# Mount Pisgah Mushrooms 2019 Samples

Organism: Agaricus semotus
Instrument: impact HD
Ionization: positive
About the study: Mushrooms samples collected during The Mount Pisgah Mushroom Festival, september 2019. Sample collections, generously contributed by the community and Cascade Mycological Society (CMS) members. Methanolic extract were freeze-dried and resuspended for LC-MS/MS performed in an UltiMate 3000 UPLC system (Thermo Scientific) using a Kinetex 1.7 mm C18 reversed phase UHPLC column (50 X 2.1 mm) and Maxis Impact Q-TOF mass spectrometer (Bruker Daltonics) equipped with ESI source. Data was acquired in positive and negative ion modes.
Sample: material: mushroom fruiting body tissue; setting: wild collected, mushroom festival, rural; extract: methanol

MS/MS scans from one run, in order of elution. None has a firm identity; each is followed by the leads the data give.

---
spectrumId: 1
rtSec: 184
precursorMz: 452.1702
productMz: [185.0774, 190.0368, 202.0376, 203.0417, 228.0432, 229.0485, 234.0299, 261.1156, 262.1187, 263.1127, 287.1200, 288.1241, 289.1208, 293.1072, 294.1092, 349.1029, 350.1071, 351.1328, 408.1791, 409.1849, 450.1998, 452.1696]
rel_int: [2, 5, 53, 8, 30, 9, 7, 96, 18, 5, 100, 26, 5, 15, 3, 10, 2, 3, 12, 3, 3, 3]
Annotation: Losses from the precursor: CO2 to 408.1791. Ranked ion formulas (unconfirmed): C17H30N3O9S+ (score 0.15, explains 89%).

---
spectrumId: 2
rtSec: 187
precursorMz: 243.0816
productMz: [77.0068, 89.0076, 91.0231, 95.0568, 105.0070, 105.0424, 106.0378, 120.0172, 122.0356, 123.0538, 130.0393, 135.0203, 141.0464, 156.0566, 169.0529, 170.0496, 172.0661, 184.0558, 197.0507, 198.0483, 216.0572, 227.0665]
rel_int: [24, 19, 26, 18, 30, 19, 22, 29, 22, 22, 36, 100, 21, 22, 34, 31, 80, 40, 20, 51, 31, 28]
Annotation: No annotation.

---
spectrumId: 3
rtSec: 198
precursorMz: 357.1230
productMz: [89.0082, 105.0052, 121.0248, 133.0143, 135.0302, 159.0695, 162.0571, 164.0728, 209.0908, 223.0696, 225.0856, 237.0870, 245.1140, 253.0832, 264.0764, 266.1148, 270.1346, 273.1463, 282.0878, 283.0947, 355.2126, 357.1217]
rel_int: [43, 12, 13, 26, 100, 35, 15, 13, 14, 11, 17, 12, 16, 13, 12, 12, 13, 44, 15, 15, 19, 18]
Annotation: Not annotated.

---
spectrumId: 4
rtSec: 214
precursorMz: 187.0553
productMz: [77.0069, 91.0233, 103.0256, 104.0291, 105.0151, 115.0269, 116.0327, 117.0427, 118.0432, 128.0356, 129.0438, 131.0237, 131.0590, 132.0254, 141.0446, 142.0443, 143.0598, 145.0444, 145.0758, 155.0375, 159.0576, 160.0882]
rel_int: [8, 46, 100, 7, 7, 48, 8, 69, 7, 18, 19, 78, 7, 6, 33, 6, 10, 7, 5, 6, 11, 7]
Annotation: Unknown.

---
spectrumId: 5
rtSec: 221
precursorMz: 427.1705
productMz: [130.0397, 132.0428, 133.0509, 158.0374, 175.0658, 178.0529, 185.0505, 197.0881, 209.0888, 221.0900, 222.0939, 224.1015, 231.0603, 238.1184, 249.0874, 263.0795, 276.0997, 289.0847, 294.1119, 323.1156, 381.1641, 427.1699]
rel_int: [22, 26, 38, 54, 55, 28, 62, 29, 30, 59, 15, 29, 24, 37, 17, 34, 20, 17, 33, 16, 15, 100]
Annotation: Losses from the precursor: CH2O2 to 381.1641. Fragments with one fitting formula: 130.0397 C7H4N3+.

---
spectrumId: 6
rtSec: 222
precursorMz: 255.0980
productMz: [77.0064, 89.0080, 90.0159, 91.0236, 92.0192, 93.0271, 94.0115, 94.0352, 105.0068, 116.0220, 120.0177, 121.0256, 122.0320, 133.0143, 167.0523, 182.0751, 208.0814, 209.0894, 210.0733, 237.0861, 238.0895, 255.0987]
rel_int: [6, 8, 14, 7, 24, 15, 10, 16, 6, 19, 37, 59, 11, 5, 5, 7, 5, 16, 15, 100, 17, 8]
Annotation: Ion formula probably C11H15N2O5+.

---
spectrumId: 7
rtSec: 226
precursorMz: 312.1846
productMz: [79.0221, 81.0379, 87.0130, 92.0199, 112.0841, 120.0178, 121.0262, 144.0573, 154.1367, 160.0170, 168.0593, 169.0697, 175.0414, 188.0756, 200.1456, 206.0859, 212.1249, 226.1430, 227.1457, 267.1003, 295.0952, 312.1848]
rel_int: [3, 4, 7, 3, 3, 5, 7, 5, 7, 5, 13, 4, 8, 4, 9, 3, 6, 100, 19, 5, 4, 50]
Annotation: Ranked ion formulas (unconfirmed): C13H30NO5S+ (score 0.10, explains 37%).

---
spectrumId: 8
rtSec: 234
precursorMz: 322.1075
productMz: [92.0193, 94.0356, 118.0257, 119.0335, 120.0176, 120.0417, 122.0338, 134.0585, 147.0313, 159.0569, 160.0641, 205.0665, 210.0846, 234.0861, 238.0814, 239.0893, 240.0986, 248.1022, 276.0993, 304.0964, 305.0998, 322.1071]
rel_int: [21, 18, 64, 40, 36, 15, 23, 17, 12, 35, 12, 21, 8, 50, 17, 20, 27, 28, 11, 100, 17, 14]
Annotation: Ion formula probably C19H16NO4+.

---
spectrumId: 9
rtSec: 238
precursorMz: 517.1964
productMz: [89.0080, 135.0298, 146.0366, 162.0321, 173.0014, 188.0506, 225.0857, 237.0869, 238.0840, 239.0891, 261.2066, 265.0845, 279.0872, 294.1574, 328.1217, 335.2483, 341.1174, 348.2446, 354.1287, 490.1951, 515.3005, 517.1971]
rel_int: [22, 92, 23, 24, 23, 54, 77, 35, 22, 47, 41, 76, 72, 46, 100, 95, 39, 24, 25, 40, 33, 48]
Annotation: No annotation.

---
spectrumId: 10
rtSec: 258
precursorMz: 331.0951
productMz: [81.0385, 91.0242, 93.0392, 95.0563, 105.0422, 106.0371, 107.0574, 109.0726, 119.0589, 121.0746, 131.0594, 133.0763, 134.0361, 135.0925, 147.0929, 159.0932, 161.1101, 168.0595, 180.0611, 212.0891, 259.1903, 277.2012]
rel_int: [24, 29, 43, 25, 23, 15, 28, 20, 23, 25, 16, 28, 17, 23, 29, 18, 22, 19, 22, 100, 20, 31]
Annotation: Fragments with one fitting formula: 133.0763 C8H9N2+.

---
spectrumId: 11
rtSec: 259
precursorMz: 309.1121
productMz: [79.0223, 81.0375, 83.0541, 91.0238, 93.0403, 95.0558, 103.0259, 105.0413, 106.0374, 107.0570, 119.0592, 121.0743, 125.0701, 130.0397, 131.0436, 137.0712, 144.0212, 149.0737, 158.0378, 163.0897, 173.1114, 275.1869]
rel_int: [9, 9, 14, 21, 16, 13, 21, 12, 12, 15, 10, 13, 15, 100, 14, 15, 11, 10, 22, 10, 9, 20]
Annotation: Fragments with one fitting formula: 137.0712 C7H9N2O+, 130.0397 C7H4N3+.

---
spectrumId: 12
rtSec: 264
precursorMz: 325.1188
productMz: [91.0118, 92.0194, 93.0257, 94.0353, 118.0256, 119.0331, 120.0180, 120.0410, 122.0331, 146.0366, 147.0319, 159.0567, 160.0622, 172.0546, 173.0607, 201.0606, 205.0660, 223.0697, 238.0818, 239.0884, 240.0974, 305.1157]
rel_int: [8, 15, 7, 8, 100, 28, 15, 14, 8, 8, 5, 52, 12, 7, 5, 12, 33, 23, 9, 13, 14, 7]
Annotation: Ion formula probably C18H17N2O4+.

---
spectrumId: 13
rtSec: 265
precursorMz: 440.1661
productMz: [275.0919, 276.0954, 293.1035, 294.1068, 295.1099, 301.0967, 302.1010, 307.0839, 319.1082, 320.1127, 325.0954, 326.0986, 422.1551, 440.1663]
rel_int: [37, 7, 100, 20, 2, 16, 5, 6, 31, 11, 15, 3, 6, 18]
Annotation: Ranked ion formulas (unconfirmed): C23H26N3O4S+ (score 0.08, explains 92%).

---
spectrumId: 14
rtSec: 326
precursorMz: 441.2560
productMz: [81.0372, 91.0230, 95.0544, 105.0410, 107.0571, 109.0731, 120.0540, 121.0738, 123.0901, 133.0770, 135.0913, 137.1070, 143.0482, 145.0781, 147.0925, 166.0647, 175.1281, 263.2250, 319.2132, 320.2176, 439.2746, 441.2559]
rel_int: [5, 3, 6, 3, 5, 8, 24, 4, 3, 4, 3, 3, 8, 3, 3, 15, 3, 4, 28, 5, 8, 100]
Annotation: Fragments with one fitting formula: 137.1070 C8H13N2+, 135.0913 C8H11N2+.

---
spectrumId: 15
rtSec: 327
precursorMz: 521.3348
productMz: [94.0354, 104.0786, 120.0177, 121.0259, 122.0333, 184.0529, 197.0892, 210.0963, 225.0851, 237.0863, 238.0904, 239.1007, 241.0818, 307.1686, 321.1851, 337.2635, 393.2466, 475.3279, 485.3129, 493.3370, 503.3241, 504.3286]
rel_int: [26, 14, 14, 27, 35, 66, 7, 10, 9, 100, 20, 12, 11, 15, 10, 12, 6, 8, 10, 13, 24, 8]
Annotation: Losses from the precursor: H2O to 503.3241, CO to 493.3370, 2 H2O to 485.3129.

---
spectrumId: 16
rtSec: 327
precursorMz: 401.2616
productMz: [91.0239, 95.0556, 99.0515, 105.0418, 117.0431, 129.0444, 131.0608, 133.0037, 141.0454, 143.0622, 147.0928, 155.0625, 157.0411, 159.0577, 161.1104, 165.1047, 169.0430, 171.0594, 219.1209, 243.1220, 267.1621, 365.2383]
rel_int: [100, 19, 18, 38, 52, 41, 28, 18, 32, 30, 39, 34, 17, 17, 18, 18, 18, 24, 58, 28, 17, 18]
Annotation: Losses from the precursor: 2 H2O to 365.2383. Fragments with one fitting formula: 131.0608 C8H7N2+, 129.0444 C8H5N2+.

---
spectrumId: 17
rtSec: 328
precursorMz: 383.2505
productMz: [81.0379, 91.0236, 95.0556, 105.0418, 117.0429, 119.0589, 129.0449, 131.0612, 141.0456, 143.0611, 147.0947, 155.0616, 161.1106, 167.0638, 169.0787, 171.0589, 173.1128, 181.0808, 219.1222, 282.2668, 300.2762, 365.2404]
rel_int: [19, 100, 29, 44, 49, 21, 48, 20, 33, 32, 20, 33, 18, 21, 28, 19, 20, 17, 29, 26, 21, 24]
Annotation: Losses from the precursor: H2O to 365.2404. Fragments with one fitting formula: 129.0449 C8H5N2+.

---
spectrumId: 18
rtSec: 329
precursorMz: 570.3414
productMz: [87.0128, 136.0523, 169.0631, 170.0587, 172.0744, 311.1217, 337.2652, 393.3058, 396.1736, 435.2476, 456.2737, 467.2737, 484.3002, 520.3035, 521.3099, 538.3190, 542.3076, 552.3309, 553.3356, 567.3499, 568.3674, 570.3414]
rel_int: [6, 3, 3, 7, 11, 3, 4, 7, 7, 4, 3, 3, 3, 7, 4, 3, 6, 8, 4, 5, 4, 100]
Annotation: Losses from the precursor: H2O to 552.3309, C2H4 to 542.3076.

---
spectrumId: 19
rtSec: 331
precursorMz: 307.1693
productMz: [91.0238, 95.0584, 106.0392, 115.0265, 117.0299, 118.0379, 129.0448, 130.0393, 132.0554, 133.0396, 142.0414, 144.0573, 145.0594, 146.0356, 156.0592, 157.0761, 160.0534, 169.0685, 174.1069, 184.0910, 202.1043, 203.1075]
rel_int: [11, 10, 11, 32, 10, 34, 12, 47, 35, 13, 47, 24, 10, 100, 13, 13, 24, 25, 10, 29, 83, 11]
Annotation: Fragments with one fitting formula: 157.0761 C10H9N2+, 132.0554 C7H6N3+, 130.0393 C7H4N3+, 129.0448 C8H5N2+, 106.0392 C5H4N3+.

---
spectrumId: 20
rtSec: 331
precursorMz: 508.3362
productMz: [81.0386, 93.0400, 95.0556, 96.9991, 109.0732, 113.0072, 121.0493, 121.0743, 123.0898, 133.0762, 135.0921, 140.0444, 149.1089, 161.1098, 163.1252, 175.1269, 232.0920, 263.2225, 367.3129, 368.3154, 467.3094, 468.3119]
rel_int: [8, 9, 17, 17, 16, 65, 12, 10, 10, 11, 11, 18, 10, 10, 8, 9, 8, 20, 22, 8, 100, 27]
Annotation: Fragments with one fitting formula: 135.0921 C8H11N2+, 133.0762 C8H9N2+.

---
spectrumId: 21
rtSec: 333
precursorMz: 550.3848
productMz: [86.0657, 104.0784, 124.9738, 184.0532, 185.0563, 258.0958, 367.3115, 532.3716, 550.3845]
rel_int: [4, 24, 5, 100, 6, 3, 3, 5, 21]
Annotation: Ranked ion formulas (unconfirmed): C26H58NNaO7P+ (score 0.27, explains 66%).

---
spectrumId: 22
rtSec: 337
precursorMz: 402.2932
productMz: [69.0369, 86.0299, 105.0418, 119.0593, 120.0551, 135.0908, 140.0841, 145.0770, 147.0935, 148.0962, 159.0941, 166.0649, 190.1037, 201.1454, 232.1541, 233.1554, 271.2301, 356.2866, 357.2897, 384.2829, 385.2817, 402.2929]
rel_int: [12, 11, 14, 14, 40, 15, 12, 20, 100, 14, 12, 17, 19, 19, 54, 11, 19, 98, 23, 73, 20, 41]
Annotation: Losses from the precursor: H2O to 384.2829, CH2O2 to 356.2866. Fragments with one fitting formula: 135.0908 C8H11N2+, 120.0551 C6H6N3+.
